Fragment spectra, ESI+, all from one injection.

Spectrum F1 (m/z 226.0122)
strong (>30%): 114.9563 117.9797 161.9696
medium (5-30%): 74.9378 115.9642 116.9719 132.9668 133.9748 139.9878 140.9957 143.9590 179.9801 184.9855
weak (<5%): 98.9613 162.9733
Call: Likely inorganic or metal-containing ion. RT 6.1 min.

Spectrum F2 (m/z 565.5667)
strong (>30%): 282.2783 [C18H36NO+] 310.3088 [C20H40NO+]
medium (5-30%): 264.2690 [C18H34N+] 281.2945 [C18H37N2+] 283.2823 299.3052 [C18H39N2O+] 309.3259 [C20H41N2+] 311.3135 327.3371 [C20H43N2O+] 565.5646 [C36H73N2O2+ (precursor)]
weak (<5%): 328.3391
Call: [M+H]+ of C36H72N2O2; probably N-[2-(hexadecanoylamino)ethyl]octadecanamide, CCCCCCCCCCCCCCCCCC(=O)NCCNC(=O)CCCCCCCCCCCCCCC or a near isomer. Class: Fatty Acyls. RT 6.1 min.
Possible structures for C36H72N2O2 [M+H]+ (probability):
N-[2-(hexadecanoylamino)ethyl]octadecanamide, CCCCCCCCCCCCCCCCCC(=O)NCCNC(=O)CCCCCCCCCCCCCCC 0.73
other 0.27

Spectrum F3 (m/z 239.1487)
strong (>30%): 73.0288 [C3H5O2+] 89.0597 [C4H9O2+ from *CCOCCO] 133.0859 [C6H13O3+ from *CCOCCOCCO] 195.1226 [C8H19O5+ (C2H4O lost)]
medium (5-30%): 223.1174 [C9H19O6+ (CH4 lost)]
weak (<5%): 59.0498 87.0443 [C4H7O2+] 103.0755 175.9852 239.1487 [C10H23O6+ (precursor)]
Call: Likely pentaethylene glycol, OCCOCCOCCOCCOCCO (C10H22O6, [M+H]+). Class: Organooxygen compounds. RT 6.1 min.
Possible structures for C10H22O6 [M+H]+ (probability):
pentaethylene glycol, OCCOCCOCCOCCOCCO 0.88
other 0.12

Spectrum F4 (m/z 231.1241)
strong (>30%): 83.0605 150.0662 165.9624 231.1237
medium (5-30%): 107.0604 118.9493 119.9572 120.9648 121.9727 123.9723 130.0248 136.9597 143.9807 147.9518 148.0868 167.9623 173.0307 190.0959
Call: The ion is C12H15N4O+. This scan alone may not settle the call. RT 6.1 min.

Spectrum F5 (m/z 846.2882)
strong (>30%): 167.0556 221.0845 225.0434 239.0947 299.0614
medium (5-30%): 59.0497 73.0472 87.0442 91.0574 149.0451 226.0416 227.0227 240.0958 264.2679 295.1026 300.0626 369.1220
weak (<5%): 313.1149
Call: Likely siloxane background ion. RT 6.1 min.

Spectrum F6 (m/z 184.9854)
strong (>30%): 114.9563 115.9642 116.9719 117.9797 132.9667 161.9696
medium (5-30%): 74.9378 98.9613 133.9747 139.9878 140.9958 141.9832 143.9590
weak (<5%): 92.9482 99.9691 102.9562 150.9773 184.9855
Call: Likely inorganic or metal-containing ion. RT 6.2 min.

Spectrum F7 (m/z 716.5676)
strong (>30%): 264.2683 [C18H34N+]
medium (5-30%): 59.0496 [C3H7O+] 252.2689 [C17H34N+] 265.2720 369.3510 [C27H45+] 518.4915 [C34H64NO2+]
weak (<5%): 81.0701 [C6H9+] 109.1012 282.2805 519.4976
Call: Probably HexCer 34:1;O3, C40H77NO9, as [M+H]+. RT 6.2 min.

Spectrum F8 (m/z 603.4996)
strong (>30%): 321.2401 [C18H34NaO3+] 603.4944 [C36H68NaO5+ (precursor)]
medium (5-30%): 87.0440 [C4H7O2+] 177.1268 [C12H17O+] 197.0795 [C8H14NaO4+] 246.2097 264.2680 334.0920 546.8849
Call: Ion formula probably C36H68NaO5+. This scan alone may not settle the call. RT 6.3 min.
Possible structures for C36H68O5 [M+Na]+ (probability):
12-[(Z,12R)-12-hydroxyoctadec-9-enoyl]oxyoctadecanoic acid, CCCCCCC(O)CC=CCCCCCCCC(=O)OC(CCCCCC)CCCCCCCCCCC(=O)O 0.14
[(Z,12R)-12-hydroxyoctadec-9-enoyl] 12-hydroxyoctadecanoate, CCCCCCC(O)CC=CCCCCCCCC(=O)OC(=O)CCCCCCCCCCC(O)CCCCCC 0.04
other 0.82

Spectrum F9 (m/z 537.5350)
strong (>30%): 282.2781 [C18H36NO+]
medium (5-30%): 264.2680 [C18H34N+] 281.2947 [C18H37N2+] 283.2824 299.3049 [C18H39N2O+]
weak (<5%): 300.3082 537.5352 [C34H69N2O2+ (precursor)]
Call: Tentatively N-[2-(hexadecanoylamino)ethyl]hexadecanamide, CCCCCCCCCCCCCCCC(=O)NCCNC(=O)CCCCCCCCCCCCCCC or a related isomer (C34H68N2O2, [M+H]+). Class: Fatty Acyls. RT 6.3 min.
Possible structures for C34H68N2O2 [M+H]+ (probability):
N-[2-(hexadecanoylamino)ethyl]hexadecanamide, CCCCCCCCCCCCCCCC(=O)NCCNC(=O)CCCCCCCCCCCCCCC 0.68
other 0.32

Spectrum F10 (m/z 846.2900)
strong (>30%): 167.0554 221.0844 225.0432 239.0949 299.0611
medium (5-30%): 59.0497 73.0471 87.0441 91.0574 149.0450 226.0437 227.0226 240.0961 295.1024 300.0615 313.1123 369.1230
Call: Likely siloxane background ion. RT 6.3 min.

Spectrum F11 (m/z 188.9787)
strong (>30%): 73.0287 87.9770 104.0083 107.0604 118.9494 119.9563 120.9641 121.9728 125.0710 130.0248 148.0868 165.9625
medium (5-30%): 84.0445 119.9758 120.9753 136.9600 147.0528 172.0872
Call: Likely inorganic or metal-containing ion. This scan alone may not settle the call. RT 6.4 min.

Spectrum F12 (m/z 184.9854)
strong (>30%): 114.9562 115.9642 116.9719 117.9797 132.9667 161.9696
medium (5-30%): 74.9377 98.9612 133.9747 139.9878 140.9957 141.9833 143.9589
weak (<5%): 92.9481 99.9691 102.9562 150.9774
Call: Likely inorganic or metal-containing ion. RT 6.4 min.

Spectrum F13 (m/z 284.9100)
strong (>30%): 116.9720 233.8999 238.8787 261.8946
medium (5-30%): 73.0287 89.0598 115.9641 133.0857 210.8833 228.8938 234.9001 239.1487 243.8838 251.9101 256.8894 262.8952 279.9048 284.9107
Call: Likely inorganic or metal-containing ion. RT 6.4 min.

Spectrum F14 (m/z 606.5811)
strong (>30%): 262.2525 [C18H32N+]
medium (5-30%): 59.0497 [C3H7O+] 87.0441 [C4H7O2+] 250.2529 [C17H32N+] 263.2561 280.2637 [C18H34NO+]
weak (<5%): 82.0653 236.2377 248.2370 [C17H30N+] 262.2792 264.2690
Call: A weak lead: Cer 39:2;O2, C39H75NO3, [M+H]+. RT 6.4 min.

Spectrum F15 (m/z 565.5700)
strong (>30%): 282.2781 [C18H36NO+] 310.3081
medium (5-30%): 59.0496 [C3H7O+] 281.2946 [C18H37N2+] 283.2818 299.3055 [C18H39N2O+] 309.3251 [C20H41N2+] 311.3138 327.3376 [C20H43N2O+] 328.3412 565.5646 [C36H73N2O2+ (precursor)]
weak (<5%): 419.8623
Call: [M+H]+ of C36H72N2O2; probably N-[2-(hexadecanoylamino)ethyl]octadecanamide, CCCCCCCCCCCCCCCCCC(=O)NCCNC(=O)CCCCCCCCCCCCCCC or a near isomer. Class: Fatty Acyls. RT 6.4 min.
Possible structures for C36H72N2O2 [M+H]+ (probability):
N-[2-(hexadecanoylamino)ethyl]octadecanamide, CCCCCCCCCCCCCCCCCC(=O)NCCNC(=O)CCCCCCCCCCCCCCC 0.73
other 0.27

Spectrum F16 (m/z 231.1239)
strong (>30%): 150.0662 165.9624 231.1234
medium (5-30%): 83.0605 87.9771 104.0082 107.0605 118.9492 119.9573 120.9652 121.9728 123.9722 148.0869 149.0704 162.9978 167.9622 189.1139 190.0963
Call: The ion is C12H15N4O+. This scan alone may not settle the call. RT 6.5 min.

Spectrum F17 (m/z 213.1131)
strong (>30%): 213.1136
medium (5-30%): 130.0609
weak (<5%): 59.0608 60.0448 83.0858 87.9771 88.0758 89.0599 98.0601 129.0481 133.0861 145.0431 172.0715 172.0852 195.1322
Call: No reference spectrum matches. Formula: undetermined. Small ions: 89.0599 C4H9O2+, 88.0758 C4H10NO+, 83.0858 C6H11+, 60.0448 C2H6NO+, 59.0608 C2H7N2+. Commonly read as 89.0599 (polyethylene glycol unit), though other structures fit. RT 6.6 min.

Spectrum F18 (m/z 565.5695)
strong (>30%): 281.2938 [C18H37N2+] 282.2782 [C18H36NO+] 309.3257 [C20H41N2+] 310.3088 [C20H40NO+]
medium (5-30%): 90.9767 158.9646 226.9514 283.2822 299.3050 [C18H39N2O+] 311.3134 327.3352 [C20H43N2O+] 565.5684 [C36H73N2O2+ (precursor)]
weak (<5%): 60.0449 124.8531 130.1633 250.2937 282.3053 377.8058
Call: [M+H]+ of C36H72N2O2; probably N-[2-(hexadecanoylamino)ethyl]octadecanamide, CCCCCCCCCCCCCCCCCC(=O)NCCNC(=O)CCCCCCCCCCCCCCC or a near isomer. Class: Fatty Acyls. RT 6.6 min.
Possible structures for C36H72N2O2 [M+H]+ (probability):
N-[2-(hexadecanoylamino)ethyl]octadecanamide, CCCCCCCCCCCCCCCCCC(=O)NCCNC(=O)CCCCCCCCCCCCCCC 0.73
other 0.27

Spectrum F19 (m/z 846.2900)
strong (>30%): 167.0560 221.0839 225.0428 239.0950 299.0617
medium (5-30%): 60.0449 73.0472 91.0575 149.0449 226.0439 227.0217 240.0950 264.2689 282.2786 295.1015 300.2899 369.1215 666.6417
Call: Likely siloxane background ion. RT 6.7 min.

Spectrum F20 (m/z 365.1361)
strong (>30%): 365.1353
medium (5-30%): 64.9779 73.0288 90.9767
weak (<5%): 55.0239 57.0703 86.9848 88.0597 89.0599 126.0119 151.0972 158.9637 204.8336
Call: The ion is C20H22NaO5+. This ion alone may not settle the call. RT 6.7 min.

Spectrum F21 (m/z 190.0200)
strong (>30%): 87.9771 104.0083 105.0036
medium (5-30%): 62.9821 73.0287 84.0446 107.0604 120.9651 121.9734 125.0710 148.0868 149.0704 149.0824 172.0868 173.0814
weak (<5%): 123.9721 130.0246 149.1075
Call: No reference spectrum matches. Formula: undetermined. RT 6.8 min.

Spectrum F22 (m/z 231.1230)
strong (>30%): 150.0659 [C7H8N3O+ (C5H7N lost)] 162.9978 231.1235 [C12H15N4O+ (precursor)]
medium (5-30%): 83.0605 [C4H7N2+] 87.9771 90.9767 104.0083 105.0038 107.0604 [C6H7N2+] 121.9730 148.0870 [C8H10N3+ (C4H5NO lost)] 149.0711 [C8H9N2O+ (C4H6N2 lost)] 165.9626 167.9626 189.1136 [C10H13N4+ (C2H2O lost)] 190.0971 [C10H12N3O+ (C2H3N lost)]
weak (<5%): 118.9489 184.8884
Call: The ion is C12H15N4O+. This scan alone may not settle the call. RT 6.9 min.

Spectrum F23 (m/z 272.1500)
strong (>30%): 230.1402 [C12H16N5+ (C2H2O lost)] 272.1501 [C14H18N5O+ (precursor)]
medium (5-30%): 124.0869 [C6H10N3+] 135.0028 148.0871 [C8H10N3+] 149.0705 [C8H9N2O+] 162.9975 231.1236 [C12H15N4O+ (C2H3N lost)] 232.0693
weak (<5%): 90.9767 184.8890 231.1441 232.1266
Call: Ion formula probably C14H18N5O+. This ion alone may not settle the call. RT 6.9 min.

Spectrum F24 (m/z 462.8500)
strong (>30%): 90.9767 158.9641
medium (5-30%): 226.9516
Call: Likely salt cluster ion: C4H8O10Cl2Na6K+. RT 6.9 min.

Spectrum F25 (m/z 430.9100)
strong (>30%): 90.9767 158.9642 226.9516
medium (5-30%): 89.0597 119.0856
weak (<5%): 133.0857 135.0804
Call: Likely inorganic or metal-containing ion. RT 6.9 min.

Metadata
Source: Homo sapiens
Mass spectrometer: Q Exactive
Extract: ethanol-water (9:1)
Material: feces
Time: day 9
Method: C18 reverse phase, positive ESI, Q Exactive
